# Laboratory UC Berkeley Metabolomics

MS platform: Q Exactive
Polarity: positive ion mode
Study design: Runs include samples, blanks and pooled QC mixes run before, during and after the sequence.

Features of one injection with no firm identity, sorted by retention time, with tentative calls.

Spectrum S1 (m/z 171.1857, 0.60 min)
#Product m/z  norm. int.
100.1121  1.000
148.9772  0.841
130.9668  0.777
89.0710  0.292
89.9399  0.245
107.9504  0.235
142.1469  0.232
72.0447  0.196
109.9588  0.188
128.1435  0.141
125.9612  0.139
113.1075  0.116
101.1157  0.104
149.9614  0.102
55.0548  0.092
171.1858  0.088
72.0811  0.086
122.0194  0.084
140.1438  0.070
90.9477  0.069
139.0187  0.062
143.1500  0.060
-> C10H23N2+; most likely C10H22N2 as [M+H]+. No structure assigned. Some main peaks are unassigned, so the spectrum may be mixed.

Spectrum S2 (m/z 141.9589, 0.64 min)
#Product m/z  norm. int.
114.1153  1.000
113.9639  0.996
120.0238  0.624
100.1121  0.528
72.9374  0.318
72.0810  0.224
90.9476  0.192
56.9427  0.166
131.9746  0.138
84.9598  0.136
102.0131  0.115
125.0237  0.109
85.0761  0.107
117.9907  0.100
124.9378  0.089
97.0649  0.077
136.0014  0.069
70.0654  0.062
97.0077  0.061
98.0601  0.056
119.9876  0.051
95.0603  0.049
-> Reads as iron adduct ion (FeC3H4NO2+). Confidence 0.97.

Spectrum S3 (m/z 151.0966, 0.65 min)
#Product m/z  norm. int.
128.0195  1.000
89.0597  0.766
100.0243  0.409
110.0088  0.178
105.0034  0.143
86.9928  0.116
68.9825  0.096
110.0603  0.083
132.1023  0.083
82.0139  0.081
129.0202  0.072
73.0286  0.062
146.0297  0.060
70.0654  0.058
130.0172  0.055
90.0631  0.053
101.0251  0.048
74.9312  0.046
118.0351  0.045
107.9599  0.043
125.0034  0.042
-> Composition C6H15O4+; not identified further. Some main peaks are unassigned, so the spectrum may be mixed.
